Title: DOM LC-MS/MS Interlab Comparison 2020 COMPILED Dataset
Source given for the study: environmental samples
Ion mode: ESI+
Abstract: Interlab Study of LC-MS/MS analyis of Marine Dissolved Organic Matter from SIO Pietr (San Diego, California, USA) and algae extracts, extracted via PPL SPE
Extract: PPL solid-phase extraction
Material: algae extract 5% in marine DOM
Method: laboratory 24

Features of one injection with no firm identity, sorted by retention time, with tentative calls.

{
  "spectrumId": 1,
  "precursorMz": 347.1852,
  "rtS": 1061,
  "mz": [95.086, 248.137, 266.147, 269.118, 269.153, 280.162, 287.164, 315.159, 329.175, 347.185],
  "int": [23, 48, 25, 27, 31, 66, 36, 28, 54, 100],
  "ion": ["C7H11+", "", "", "C17H17O3+ (loss of C3H10O2)", "C18H21O2+ (loss of C2H6O3)", "", "C18H23O3+ (loss of C2H4O2)", "C19H23O4+ (loss of CH4O)", "C20H25O4+ (loss of H2O)", "C20H27O5+ precursor"]
}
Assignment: The ion is C20H27O5+. (p = 0.97).
Candidates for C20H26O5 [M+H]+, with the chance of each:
gibberellin A4 methyl ester, C=C1CC23CC1CCC2C12CCC(O)C(C)(C(=O)O1)C2C3C(=O)OC (19%)
none of these (81%)

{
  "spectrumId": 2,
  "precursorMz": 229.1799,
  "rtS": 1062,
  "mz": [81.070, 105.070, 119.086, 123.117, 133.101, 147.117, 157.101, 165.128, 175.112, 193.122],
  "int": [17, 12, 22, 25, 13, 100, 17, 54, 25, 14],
  "ion": ["C6H9+", "C8H9+", "C9H11+", "C9H15+", "C10H13+ (loss of C3H12O3)", "C11H15+ (loss of C2H10O3)", "", "C11H17O+ (loss of C2H8O2)", "", ""]
}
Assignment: C13H25O3+; most likely C13H24O3 as [M+H]+. No structure assigned. (p = 0.89)

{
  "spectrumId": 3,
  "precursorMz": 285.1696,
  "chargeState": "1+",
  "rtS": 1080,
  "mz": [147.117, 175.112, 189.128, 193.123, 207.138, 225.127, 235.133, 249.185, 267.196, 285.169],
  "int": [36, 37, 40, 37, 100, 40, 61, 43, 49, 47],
  "ion": ["C11H15+", "C12H15O+", "C13H17O+ (loss of C2H8O4)", "C12H17O2+ (loss of C3H8O3)", "C13H19O2+ (loss of C2H6O3)", "", "C14H19O3+ (loss of CH6O2)", "", "", "C15H25O5+ precursor"]
}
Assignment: C15H25O5+; most likely C15H24O5 as [M+H]+. No structure assigned. (p = 0.78)

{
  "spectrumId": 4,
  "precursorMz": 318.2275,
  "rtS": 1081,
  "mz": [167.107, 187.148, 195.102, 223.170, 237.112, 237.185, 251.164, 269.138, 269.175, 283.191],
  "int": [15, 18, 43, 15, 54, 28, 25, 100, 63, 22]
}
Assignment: C16H32NO5+; most likely C16H28O5 as [M+NH4]+. No structure assigned. Some main peaks are unassigned, so the spectrum may be mixed.

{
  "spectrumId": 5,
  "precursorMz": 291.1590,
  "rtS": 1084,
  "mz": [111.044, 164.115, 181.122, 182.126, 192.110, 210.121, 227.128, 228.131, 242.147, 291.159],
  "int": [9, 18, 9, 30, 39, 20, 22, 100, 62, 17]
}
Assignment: By mass alone: 111.044 C6H7O2+.

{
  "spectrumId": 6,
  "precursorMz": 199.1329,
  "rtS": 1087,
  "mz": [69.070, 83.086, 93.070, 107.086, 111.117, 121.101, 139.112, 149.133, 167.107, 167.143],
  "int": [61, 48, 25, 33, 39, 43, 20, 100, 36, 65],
  "ion": ["C5H9+", "C6H11+", "C7H9+", "C8H11+ (loss of C3H8O3)", "C8H15+ (loss of C3H4O3)", "C9H13+ (loss of C2H6O3)", "C9H15O+ (loss of C2H4O2)", "", "C10H15O2+ (loss of CH4O)", ""]
}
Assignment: The ion is C11H19O3+. (p = 0.99)

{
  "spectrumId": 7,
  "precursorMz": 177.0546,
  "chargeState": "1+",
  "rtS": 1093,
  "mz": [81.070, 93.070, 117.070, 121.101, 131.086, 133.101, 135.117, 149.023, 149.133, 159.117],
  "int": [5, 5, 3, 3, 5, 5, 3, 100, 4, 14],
  "ion": ["", "C7H9+ (loss of C3O3)", "", "", "", "", "", "C8H5O3+ (loss of C2H4)", "", ""]
}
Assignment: [M+H-H2O]+ of C10H10O4; best candidate, uncertain: Monoethyl phthalate, CCOC(=O)c1ccccc1C(=O)O. (p = 0.64).
Candidates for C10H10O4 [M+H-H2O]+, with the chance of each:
Monoethyl phthalate, CCOC(=O)c1ccccc1C(=O)O (64%)
none of these (36%)

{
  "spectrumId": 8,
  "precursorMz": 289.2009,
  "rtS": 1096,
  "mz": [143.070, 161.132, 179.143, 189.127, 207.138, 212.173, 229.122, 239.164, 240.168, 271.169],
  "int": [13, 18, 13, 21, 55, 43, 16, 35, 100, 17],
  "ion": ["C7H11O3+", "C12H17+", "C12H19O+", "C13H17O+", "C13H19O2+ (loss of C2H10O3)", "", "", "C14H23O3+ (loss of CH6O2)", "", ""]
}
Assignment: Ion formula probably C15H29O5+. This spectrum alone may not be enough to confirm it. (p = 0.65)

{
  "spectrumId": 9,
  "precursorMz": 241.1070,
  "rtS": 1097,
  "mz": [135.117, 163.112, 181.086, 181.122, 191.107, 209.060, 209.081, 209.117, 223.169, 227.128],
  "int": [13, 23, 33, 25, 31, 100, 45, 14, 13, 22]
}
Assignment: C12H17O5+; most likely C12H16O5 as [M+H]+. No structure assigned.

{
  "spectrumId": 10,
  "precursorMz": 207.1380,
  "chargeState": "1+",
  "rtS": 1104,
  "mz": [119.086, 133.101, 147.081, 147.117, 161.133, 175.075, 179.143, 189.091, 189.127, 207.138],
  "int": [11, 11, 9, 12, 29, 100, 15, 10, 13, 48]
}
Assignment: The ion is C13H19O2+.

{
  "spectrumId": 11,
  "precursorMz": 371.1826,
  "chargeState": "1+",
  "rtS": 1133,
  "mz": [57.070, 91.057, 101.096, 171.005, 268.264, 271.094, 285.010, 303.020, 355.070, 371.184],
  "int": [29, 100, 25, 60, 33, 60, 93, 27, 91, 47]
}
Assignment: Ion formula probably C20H28NaO5+. Some main peaks are unassigned, so the spectrum may be mixed.

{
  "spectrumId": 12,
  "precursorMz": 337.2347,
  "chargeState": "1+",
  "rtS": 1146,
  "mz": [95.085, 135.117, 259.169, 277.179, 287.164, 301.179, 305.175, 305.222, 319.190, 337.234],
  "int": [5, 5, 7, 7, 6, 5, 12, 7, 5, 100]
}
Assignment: Ion formula probably C18H34NaO4+. Another ion of the same compound would help confirm this.

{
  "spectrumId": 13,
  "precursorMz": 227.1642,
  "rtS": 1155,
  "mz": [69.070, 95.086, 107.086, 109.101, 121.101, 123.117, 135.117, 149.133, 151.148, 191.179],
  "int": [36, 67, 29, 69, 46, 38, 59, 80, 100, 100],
  "ion": ["C5H9+", "C7H11+", "C8H11+", "C8H13+", "C9H13+", "C9H15+", "C10H15+ (loss of C3H8O3)", "C11H17+ (loss of C2H6O3)", "C11H19+ (loss of C2H4O3)", ""]
}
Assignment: C13H23O3+; most likely C13H22O3 as [M+H]+. No structure assigned. (p = 0.82)

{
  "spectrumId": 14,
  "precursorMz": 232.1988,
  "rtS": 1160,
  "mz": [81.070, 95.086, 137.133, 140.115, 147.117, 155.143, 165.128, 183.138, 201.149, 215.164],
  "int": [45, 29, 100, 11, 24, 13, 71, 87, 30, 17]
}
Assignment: C13H27O3+; most likely C13H26O3 as [M+H]+. No structure assigned. What was isolated is the M+1 isotope of that ion. (p = 0.82)

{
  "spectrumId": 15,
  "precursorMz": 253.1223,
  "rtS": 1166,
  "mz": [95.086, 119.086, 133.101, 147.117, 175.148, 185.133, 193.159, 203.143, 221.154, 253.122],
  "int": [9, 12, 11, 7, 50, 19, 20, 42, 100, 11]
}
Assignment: C17H17O2+; most likely C17H16O2 as [M+H]+. No structure assigned. Some main peaks are unassigned, so the spectrum may be mixed.
